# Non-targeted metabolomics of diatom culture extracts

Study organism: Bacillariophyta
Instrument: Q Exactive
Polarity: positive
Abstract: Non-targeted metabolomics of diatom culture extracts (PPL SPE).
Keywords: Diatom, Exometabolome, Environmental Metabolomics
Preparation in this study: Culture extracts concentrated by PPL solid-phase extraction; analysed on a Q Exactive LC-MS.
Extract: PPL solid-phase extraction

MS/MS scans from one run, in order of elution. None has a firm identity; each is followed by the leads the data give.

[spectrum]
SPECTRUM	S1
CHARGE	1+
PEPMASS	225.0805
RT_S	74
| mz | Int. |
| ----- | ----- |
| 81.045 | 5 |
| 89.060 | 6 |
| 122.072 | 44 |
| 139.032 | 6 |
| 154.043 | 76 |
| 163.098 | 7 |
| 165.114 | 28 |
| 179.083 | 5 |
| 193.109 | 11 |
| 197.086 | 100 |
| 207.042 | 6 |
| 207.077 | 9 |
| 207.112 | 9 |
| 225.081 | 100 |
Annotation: Ion C9H13N4OS+, likely [M+H]+ of C9H12N4OS; structure open. Confidence 0.85.
Peak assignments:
  225.081 precursor
  197.086 C8H13N4S+ (loss of CO)
  193.109 C9H13N4O+ (loss of S)
  165.114 C8H13N4+ (loss of COS)
  163.098 C8H11N4+ (loss of CH2OS)
  154.043 C6H8N3S+ (loss of C3H5NO)
  139.032 C6H7N2S+ (loss of C3H6N2O)
  122.072 C6H8N3+ (loss of C3H5NOS)
  81.045 C4H5N2+ (loss of C5H8N2OS)

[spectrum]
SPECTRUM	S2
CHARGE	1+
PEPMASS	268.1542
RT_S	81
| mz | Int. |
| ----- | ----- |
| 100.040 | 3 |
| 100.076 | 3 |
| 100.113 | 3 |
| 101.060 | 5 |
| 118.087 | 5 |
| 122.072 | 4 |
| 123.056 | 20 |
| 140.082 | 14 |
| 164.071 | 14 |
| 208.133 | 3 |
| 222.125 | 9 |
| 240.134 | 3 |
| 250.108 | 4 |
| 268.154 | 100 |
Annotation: Tentative composition C14H22NO4+. A better scan would help confirm this.

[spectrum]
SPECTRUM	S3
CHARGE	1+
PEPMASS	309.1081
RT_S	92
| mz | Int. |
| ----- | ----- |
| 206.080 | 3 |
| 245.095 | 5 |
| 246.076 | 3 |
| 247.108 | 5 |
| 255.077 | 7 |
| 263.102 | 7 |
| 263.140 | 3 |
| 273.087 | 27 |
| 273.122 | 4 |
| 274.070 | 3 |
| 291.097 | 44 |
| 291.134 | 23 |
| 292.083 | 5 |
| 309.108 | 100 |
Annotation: Ion C14H17N2O6+, likely [M+H]+ of C14H16N2O6; structure open.

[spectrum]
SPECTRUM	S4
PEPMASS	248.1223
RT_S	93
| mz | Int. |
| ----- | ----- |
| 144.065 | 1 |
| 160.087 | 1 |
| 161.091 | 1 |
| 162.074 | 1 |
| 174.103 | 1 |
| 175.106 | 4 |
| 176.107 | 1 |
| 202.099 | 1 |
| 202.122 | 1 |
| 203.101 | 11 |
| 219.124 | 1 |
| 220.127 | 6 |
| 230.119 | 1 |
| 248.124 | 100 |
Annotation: Neutral losses: CO to 220.127, CH3NO to 203.101. Small ions: 174.103 C10H12N3+, 144.065 C6H10NO3+.

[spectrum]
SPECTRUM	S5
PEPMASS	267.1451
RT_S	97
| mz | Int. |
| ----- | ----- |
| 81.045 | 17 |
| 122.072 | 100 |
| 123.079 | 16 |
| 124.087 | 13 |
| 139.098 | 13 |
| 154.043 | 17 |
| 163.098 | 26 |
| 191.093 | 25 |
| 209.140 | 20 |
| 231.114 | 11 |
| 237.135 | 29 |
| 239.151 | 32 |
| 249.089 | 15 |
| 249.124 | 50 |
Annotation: Neutral losses: CO to 239.151, CH2O to 237.135. Small ions: 163.098 C8H11N4+, 139.098 C6H11N4+, 124.087 C6H10N3+, 122.072 C6H8N3+, 81.045 C4H5N2+.

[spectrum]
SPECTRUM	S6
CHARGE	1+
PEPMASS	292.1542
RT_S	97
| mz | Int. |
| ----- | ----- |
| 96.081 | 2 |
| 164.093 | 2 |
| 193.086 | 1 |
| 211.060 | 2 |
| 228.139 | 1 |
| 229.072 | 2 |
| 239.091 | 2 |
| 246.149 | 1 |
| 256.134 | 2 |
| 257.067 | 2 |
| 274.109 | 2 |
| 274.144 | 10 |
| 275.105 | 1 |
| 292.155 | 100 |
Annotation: Ion C16H22NO4+, likely [M+H]+ of C16H21NO4; structure open. Confidence 0.87.
Peak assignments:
  292.155 precursor
  274.144 C16H20NO3+ (loss of H2O)
  256.134 C16H18NO2+ (loss of 2 H2O)
  246.149 C15H20NO2+ (loss of CH2O2)
  228.139 C15H18NO+ (loss of CH2O2 + H2O)
  193.086 C11H13O3+ (loss of C5H9NO)
  96.081 C6H10N+ (loss of C10H12O4)
Ranked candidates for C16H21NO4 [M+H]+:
  O=C1CC2CC3C(=O)C4(O)N5CCCC13C4(C2)C(O)CC5, p=0.10
  none of these, p=0.90

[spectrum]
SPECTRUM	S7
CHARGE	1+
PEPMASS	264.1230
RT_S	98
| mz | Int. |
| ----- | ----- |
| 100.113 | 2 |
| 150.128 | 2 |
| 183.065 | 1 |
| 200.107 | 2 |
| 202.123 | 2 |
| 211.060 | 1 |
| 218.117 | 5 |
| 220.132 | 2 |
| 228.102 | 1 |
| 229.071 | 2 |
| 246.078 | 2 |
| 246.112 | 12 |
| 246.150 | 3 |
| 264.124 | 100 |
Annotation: The ion is C14H18NO4+.

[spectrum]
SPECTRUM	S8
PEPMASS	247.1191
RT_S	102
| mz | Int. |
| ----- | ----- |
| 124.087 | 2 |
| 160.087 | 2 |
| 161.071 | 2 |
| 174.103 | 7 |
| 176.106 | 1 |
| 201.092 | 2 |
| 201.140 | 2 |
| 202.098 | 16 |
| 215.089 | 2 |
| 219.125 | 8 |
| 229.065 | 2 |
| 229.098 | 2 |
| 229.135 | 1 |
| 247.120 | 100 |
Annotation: Tentative composition C12H15N4O2+. This spectrum alone may not be enough to confirm it. Confidence 0.73.
Peak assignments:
  247.120 precursor
  219.125 C11H15N4O+ (loss of CO)
  202.098 C11H12N3O+ (loss of CH3NO)
  174.103 C10H12N3+ (loss of C2H3NO2)
  161.071 C9H9N2O+ (loss of C3H6N2O)
  160.087 C9H10N3+ (loss of C3H5NO2)
  124.087 C6H10N3+ (loss of C6H5NO2)

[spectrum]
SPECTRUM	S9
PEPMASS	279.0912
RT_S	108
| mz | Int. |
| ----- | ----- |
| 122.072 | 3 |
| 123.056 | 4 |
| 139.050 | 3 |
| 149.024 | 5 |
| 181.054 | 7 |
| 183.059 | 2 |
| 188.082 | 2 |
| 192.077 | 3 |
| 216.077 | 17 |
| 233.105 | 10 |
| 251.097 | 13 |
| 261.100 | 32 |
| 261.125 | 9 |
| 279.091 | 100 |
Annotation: Neutral losses: CO to 251.097. Small ions: 139.050 C6H7N2O2+, 123.056 C6H7N2O+, 122.072 C6H8N3+.

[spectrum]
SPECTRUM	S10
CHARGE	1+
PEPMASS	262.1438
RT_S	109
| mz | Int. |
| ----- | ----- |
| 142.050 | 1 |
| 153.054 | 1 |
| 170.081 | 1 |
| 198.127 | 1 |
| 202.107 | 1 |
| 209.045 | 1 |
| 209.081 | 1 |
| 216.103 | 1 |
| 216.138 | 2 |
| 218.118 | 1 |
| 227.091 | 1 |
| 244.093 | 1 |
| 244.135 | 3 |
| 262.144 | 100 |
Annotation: Ion C15H20NO3+, likely [M+H]+ of C15H19NO3; structure open. Confidence 0.76.
Peak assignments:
  262.144 precursor
  244.135 C15H18NO2+ (loss of H2O)
  218.118 C13H16NO2+ (loss of C2H4O)
  216.138 C14H18NO+ (loss of CH2O2)
  216.103 C13H14NO2+ (loss of C2H6O)
  170.081 C8H12NO3+ (loss of C7H8)
  153.054 C8H9O3+ (loss of C7H11N)
  142.050 C6H8NO3+ (loss of C9H12)
Ranked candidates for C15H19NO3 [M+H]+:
  Ximoprofen, CC(C(=O)O)c1ccc(C2CCCC(=NO)C2)cc1, p=0.15
  none of these, p=0.85

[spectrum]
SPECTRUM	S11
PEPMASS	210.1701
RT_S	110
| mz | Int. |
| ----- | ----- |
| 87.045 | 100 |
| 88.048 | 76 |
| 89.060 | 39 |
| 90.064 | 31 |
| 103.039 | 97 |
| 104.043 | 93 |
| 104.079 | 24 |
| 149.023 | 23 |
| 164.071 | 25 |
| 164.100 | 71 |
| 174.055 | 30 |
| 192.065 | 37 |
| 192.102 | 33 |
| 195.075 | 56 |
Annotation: No annotation.

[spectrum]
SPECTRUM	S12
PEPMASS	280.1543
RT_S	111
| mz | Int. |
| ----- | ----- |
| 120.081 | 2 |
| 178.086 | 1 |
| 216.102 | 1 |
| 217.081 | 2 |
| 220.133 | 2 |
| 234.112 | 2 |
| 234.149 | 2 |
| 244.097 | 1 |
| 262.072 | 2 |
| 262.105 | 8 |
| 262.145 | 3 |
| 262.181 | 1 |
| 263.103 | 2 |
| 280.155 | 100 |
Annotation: The ion is C15H22NO4+.

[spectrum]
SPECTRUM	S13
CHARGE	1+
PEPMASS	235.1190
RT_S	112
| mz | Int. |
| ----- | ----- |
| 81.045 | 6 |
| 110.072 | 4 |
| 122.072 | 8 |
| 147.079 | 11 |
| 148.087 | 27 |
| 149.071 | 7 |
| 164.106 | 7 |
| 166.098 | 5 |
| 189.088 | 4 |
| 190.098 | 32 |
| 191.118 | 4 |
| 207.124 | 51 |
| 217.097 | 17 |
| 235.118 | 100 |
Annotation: Neutral losses: CO to 207.124, CH3NO to 190.098. Formula candidates: C11H15N4O2+ (score 0.86, explains 82%). Under C11H15N4O2+: main product ions: 207.124 C10H15N4O+, 190.098 C10H12N3O+, 166.098 C8H12N3O+, 149.071 C8H9N2O+, 148.087 C8H10N3+, 122.072 C6H8N3+, 110.072 C5H8N3+, 81.045 C4H5N2+.

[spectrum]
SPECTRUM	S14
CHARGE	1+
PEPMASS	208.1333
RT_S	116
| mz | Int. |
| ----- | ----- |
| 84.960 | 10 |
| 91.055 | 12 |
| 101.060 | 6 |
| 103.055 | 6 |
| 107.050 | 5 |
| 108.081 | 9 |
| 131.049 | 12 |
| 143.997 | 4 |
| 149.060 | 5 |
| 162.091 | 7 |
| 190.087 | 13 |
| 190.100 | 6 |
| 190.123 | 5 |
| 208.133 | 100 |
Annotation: The ion is C12H18NO2+. Confidence 1.00.
Peak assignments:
  208.133 precursor
  190.123 C12H16NO+ (loss of H2O)
  190.100 C12H14O2+•
  162.091 C10H12NO+ (loss of C2H6O)
  149.060 C9H9O2+ (loss of C3H9N)
  131.049 C9H7O+ (loss of C3H11NO)
  108.081 C7H10N+ (loss of C5H8O2)
  107.050 C7H7O+ (loss of C5H11NO)
  103.055 C8H7+ (loss of C4H11NO2)
  101.060 C5H9O2+ (loss of C7H9N)
  91.055 C7H7+ (loss of C5H11NO2)

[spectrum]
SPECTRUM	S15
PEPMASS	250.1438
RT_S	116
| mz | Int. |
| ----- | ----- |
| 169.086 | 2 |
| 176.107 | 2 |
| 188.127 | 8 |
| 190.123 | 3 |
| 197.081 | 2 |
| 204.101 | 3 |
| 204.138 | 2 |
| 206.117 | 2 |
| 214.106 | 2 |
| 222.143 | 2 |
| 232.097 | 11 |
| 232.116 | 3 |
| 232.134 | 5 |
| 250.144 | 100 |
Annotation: Tentative composition C14H20NO3+.

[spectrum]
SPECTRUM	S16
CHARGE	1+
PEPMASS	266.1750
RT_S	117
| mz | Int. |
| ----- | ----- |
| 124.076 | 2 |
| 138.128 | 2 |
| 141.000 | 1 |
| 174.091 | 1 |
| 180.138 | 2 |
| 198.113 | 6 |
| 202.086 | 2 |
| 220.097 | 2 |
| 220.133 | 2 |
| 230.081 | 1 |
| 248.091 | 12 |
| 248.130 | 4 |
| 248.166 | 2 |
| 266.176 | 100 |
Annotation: The ion is C15H24NO3+.

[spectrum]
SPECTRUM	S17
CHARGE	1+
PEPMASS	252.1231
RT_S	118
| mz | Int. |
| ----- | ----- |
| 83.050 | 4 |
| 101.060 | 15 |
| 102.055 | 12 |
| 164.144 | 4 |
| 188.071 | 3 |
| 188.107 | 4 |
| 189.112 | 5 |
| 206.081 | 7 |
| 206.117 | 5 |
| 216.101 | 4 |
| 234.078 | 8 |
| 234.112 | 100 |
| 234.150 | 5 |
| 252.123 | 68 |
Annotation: Ion C13H18NO4+, likely [M+H]+ of C13H17NO4; structure open. Confidence 0.90.
Peak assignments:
  252.123 precursor
  234.112 C13H16NO3+ (loss of H2O)
  206.117 C12H16NO2+ (loss of CH2O2)
  206.081 C11H12NO3+ (loss of C2H6O)
  102.055 C4H8NO2+ (loss of C9H10O2)
  101.060 C5H9O2+ (loss of C8H9NO2)

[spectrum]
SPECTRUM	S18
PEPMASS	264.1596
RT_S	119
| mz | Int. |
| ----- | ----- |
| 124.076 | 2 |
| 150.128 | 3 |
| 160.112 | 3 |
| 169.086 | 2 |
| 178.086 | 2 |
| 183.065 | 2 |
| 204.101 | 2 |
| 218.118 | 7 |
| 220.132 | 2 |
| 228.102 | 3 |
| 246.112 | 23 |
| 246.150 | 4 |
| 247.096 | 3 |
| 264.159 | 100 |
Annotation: Ion C15H22NO3+, likely [M+H]+ of C15H21NO3; structure open.

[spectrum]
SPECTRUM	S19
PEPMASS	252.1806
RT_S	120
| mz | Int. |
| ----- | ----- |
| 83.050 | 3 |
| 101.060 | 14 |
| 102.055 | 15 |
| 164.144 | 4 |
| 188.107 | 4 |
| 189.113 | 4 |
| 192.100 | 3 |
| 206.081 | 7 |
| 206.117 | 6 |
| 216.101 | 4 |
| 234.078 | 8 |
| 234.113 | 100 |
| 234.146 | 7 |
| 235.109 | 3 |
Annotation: Unassigned.

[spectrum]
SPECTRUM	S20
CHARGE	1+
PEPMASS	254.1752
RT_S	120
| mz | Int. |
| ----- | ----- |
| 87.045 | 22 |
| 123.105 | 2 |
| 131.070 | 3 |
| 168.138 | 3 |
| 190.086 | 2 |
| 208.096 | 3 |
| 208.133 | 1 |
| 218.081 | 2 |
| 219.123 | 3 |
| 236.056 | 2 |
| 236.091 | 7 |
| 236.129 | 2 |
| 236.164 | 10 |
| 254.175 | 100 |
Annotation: Tentative composition C14H24NO3+.

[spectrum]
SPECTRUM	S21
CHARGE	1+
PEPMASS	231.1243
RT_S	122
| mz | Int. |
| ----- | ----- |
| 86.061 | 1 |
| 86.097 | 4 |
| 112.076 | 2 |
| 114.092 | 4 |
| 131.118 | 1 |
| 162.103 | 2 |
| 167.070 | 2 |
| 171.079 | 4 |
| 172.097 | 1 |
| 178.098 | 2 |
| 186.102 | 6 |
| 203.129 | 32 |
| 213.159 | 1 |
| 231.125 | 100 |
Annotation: Neutral losses: CO to 203.129. Formula candidates: C12H15N4O+ (score 0.58, explains 59%). Top candidate: [M+H]+ of C12H14N4O. Under C12H15N4O+: fragments: 203.129 C11H15N4+, 178.098 C9H12N3O+, 162.103 C9H12N3+, 114.092 C6H12NO+, 112.076 C6H10NO+, 86.061 C4H8NO+.

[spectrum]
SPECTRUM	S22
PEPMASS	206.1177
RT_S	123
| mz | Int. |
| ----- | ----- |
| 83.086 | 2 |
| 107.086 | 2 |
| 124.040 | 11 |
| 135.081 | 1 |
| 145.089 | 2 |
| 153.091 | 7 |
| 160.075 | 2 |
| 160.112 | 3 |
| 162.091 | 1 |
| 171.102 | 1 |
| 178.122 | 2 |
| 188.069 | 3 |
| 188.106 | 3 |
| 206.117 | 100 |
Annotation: Ion C12H16NO2+, likely [M+H]+ of C12H15NO2; structure open. Confidence 0.77.
Peak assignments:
  206.117 precursor
  178.122 C11H16NO+ (loss of CO)
  162.091 C10H12NO+ (loss of C2H4O)
  160.112 C11H14N+ (loss of CH2O2)
  160.075 C10H10NO+ (loss of C2H6O)
  153.091 C9H13O2+ (loss of C3H3N)
  145.089 C10H11N+•
  135.081 C9H11O+ (loss of C3H5NO)
  124.040 C6H6NO2+ (loss of C6H10)
  107.086 C8H11+ (loss of C4H5NO2)
  83.086 C6H11+ (loss of C6H5NO2)

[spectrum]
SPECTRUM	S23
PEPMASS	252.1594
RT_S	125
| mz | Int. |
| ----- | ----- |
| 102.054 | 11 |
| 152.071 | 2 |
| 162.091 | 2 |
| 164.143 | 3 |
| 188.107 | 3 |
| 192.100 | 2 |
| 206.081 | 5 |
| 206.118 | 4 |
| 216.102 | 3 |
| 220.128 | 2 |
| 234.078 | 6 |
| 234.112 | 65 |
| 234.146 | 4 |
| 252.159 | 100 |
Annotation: Tentative composition C14H22NO3+.

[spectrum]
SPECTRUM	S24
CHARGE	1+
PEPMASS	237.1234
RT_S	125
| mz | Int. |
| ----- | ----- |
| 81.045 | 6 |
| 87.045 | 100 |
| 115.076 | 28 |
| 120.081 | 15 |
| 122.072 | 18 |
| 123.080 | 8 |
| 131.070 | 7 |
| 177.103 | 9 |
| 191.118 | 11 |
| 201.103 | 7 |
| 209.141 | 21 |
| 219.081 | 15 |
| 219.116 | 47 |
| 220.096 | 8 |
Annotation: Neutral losses: CH2O2 to 191.118. Small ions: 131.070 C6H11O3+, 120.081 C8H10N+, 115.076 C6H11O2+, 87.045 C4H7O2+, 81.045 C4H5N2+.

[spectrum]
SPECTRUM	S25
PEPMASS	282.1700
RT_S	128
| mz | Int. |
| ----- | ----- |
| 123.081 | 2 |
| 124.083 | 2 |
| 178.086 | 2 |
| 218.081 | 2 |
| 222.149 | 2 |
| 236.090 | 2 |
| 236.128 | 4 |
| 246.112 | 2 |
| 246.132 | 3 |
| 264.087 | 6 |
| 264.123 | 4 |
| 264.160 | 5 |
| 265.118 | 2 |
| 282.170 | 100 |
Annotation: Ion C15H24NO4+, likely [M+H]+ of C15H23NO4; structure open.

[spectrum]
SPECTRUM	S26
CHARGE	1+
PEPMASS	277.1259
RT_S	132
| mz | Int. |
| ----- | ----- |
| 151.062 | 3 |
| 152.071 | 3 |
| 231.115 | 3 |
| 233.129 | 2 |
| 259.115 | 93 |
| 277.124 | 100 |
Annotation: Neutral losses: H2O to 259.115. Formula candidates: C16H21O2S+ (score 0.52, explains 47%); C10H22NaO7+ (score 0.17, explains 47%). Top candidate: [M+H]+ of C16H20O2S.

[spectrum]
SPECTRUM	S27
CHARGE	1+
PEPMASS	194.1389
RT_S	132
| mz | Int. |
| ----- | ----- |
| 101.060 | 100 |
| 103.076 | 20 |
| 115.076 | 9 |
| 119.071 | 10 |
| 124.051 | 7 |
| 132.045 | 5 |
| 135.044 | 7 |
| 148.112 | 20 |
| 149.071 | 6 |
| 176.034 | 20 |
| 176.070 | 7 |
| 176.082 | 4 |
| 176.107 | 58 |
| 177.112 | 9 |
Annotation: Ion C8H20NO4+, likely [M+NH4]+ of C8H16O4; structure open. Confidence 0.86.
Peak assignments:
  119.071 C5H11O3+ (loss of C3H9NO)
  115.076 C6H11O2+ (loss of C2H9NO2)
  103.076 C5H11O2+ (loss of C3H9NO2)
  101.060 C5H9O2+ (loss of C3H11NO2)

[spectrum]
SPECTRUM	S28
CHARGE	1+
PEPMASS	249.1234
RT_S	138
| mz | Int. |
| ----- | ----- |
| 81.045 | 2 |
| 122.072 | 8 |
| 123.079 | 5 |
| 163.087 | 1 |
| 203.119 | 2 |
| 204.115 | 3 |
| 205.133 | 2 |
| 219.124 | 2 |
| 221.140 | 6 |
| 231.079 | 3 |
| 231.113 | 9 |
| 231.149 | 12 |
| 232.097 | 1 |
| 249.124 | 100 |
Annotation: Tentative composition C13H17N2O3+. A better scan would help confirm this.

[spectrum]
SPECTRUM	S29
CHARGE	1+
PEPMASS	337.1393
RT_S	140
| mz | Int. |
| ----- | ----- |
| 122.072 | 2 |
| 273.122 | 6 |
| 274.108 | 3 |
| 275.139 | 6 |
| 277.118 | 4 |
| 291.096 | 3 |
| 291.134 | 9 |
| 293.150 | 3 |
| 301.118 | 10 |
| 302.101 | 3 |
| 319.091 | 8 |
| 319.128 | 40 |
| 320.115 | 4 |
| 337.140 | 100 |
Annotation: The ion is C16H21N2O6+. A better scan would help confirm this.
